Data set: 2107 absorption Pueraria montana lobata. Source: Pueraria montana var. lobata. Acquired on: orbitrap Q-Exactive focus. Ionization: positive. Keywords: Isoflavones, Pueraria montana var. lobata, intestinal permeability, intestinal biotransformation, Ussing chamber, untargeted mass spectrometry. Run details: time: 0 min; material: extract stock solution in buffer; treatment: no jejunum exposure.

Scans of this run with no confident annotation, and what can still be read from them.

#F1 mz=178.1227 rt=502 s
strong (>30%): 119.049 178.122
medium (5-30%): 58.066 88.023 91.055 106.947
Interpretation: Ion formula C11H16NO+; adduct and structure open. A better scan would help confirm this. Confidence 0.98.
Candidates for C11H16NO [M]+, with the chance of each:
  trimethyl(phenacyl)azanium, C[N+](C)(C)CC(=O)c1ccccc1: 47%
  none of these: 53%
Assigned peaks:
  178.122 = C11H16NO+ (precursor)
  119.049 = C8H7O+ (loss of C3H9N)
  91.055 = C7H7+ (loss of C4H9NO)
  58.066 = C3H8N+

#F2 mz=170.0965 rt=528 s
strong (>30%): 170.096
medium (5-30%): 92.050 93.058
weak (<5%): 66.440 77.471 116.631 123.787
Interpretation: Ion formula C12H12N+; adduct and structure open. Confidence 1.00.
Assigned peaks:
  170.096 = C12H12N+ (precursor)
  93.058 = C6H7N+•
  92.050 = C6H6N+ (loss of C6H6)

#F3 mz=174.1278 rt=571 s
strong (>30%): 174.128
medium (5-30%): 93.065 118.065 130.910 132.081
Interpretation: Ion C12H16N+, likely [M+H]+ of C12H15N; structure open. Confidence 0.90.
Candidates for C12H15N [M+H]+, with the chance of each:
  1-Butyl-1H-indole, CCCCn1ccc2ccccc21: 24%
  3-butyl-1H-indole, CCCCc1c[nH]c2ccccc12: 4%
  none of these: 72%
Assigned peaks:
  174.128 = C12H16N+ (precursor)
  132.081 = C9H10N+ (loss of C3H6)
  118.065 = C8H8N+ (loss of C4H8)

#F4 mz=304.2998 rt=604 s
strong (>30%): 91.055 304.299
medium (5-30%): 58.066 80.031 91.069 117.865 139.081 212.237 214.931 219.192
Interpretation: Tentatively Benzododecinium, CCCCCCCCCCCC[N+](C)(C)Cc1ccccc1 or a related isomer (C21H38N, [M]+). This spectrum alone may not be enough to confirm it. Confidence 0.60.
Candidates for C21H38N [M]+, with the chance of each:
  Benzododecinium, CCCCCCCCCCCC[N+](C)(C)Cc1ccccc1: 60%
  none of these: 40%
Assigned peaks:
  304.299 = C21H38N+ (precursor)
  212.237 = C14H30N+ (loss of C7H8)
  91.055 = C7H7+
  58.066 = C3H8N+

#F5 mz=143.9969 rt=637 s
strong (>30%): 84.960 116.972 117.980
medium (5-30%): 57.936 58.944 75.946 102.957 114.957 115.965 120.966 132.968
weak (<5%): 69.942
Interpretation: Likely inorganic or metal-containing ion. Confidence 0.80.

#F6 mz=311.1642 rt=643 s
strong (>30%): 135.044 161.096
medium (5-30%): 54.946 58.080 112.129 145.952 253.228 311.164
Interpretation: [M+H]+ of C20H22O3; best candidate, uncertain: Avobenzone, COc1ccc(C(=O)CC(=O)c2ccc(C(C)(C)C)cc2)cc1. Class: Linear 1,3-diarylpropanoids. Confidence 0.61.
Candidates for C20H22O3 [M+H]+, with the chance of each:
  Avobenzone, COc1ccc(C(=O)CC(=O)c2ccc(C(C)(C)C)cc2)cc1: 61%
  none of these: 39%
Assigned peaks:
  311.164 = C20H23O3+ (precursor)
  161.096 = C11H13O+
  135.044 = C8H7O2+

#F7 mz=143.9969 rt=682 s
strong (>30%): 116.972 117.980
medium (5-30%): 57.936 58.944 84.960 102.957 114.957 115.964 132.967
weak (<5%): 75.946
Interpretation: Likely inorganic or metal-containing ion. Confidence 0.80.

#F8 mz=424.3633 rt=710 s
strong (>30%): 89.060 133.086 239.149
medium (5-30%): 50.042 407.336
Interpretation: Tentatively Laureth-5, CCCCCCCCCCCCOCCOCCOCCOCCOCCO or a related isomer (C22H46O6, [M+NH4]+). Class: Organooxygen compounds. Confidence 0.70.
Candidates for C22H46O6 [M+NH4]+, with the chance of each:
  Laureth-5, CCCCCCCCCCCCOCCOCCOCCOCCOCCO: 70%
  CCCCCCCCCCC(C)OCCOCCOCCOCCOCCO: 6%
  none of these: 24%
Assigned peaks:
  407.336 = C22H47O6+ (loss of NH3)
  239.149 = C10H23O6+
